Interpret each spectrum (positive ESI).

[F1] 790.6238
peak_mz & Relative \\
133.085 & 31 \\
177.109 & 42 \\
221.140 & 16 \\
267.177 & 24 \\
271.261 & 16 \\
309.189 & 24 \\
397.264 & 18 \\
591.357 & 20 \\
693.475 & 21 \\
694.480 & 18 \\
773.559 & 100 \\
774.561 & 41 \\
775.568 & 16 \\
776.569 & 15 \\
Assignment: Best ion formula, uncertain: C44H89NO8P+. This scan alone may not settle the call. Retention 402 s.

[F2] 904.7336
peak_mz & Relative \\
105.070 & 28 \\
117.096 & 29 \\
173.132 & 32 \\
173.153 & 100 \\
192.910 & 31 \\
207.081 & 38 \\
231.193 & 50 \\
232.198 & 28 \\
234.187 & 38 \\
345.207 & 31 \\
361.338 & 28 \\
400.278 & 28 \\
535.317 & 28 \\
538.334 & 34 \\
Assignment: Best ion formula, uncertain: C58H98NO6+. Estimated probability 0.77. Retention 472 s.
Assigned peaks: 105.070 C8H9+; 173.132 C13H17+; 173.153 C10H21O2+; 207.081 C15H11O+; 231.193 C13H27O3+

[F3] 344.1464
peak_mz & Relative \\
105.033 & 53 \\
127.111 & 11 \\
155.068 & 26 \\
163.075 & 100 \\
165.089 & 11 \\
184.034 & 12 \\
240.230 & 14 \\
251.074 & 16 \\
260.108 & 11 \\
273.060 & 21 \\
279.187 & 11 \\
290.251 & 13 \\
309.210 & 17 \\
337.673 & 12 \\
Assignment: Ion formula C19H22NO5+; adduct and structure open. This scan alone may not settle the call. Estimated probability 0.91. Retention 289 s.
Assigned peaks: 105.033 C7H5O+; 127.111 C8H15O+; 155.068 C8H11O3+ (C11H11NO2 lost); 163.075 C10H11O2+ (C9H11NO3 lost); 165.089 C10H13O2+ (C9H9NO3 lost); 260.108 C18H14NO+ (CH8O4 lost)

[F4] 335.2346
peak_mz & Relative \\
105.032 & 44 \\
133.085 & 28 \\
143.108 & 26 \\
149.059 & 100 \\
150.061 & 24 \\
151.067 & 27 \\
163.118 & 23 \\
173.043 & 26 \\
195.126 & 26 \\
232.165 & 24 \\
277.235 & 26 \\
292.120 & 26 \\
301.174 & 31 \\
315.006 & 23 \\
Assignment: Best ion formula, uncertain: C19H36KO2+. This ion alone may not settle the call. Retention 332 s.

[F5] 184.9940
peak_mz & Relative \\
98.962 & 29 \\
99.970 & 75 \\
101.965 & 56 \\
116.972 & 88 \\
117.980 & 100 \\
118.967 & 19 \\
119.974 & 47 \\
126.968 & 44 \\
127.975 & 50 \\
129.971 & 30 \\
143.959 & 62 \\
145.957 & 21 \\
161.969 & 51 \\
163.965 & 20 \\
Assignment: Reads as inorganic or metal-containing ion. Estimated probability 0.80. Retention 595 s.

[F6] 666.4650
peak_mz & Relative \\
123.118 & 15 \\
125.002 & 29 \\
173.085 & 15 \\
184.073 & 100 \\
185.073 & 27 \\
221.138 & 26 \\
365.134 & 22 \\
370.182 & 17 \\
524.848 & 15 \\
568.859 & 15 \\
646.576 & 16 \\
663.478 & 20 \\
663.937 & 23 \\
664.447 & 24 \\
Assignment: Best ion formula, uncertain: C34H69NO9P+. This scan alone may not settle the call. Estimated probability 0.72. Retention 386 s.
Assigned peaks: 123.118 C9H15+

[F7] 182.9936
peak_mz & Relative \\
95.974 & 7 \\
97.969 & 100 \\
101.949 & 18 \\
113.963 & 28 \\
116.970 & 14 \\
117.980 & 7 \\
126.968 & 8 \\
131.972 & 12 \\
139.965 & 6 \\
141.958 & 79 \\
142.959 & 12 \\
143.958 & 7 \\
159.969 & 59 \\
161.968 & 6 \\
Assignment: Reads as inorganic or metal-containing ion. Estimated probability 0.80. Retention 597 s.

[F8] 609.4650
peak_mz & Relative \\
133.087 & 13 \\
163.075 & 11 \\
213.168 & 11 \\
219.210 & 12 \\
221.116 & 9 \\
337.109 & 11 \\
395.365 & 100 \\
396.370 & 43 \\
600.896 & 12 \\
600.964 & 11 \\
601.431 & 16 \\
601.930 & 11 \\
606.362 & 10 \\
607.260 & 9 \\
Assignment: Best ion formula, uncertain: C34H66NaO7+. This ion alone may not settle the call. Retention 423 s.

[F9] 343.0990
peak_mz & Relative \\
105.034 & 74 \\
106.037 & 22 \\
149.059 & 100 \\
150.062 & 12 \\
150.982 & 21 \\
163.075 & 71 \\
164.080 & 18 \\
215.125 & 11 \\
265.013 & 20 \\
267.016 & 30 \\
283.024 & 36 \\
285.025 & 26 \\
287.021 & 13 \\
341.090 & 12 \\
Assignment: Likely calcium adduct ion: CaC16H19N2O4+. Estimated probability 0.53. Retention 324 s.

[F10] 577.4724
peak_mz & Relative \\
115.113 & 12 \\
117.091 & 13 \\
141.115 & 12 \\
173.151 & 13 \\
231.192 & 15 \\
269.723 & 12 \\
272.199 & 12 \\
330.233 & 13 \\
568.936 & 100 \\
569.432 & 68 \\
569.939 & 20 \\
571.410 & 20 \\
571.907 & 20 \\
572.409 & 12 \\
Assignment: Best ion formula, uncertain: C32H65O8+. Retention 520 s.

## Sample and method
Sample origin: Homo sapiens
Mass spectrometer: maXis
Preparation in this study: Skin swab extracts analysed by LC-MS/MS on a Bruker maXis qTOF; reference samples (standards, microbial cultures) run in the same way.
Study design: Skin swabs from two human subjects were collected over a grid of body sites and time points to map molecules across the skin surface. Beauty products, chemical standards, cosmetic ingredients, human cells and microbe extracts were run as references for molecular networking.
Material: skin swab
Dataset: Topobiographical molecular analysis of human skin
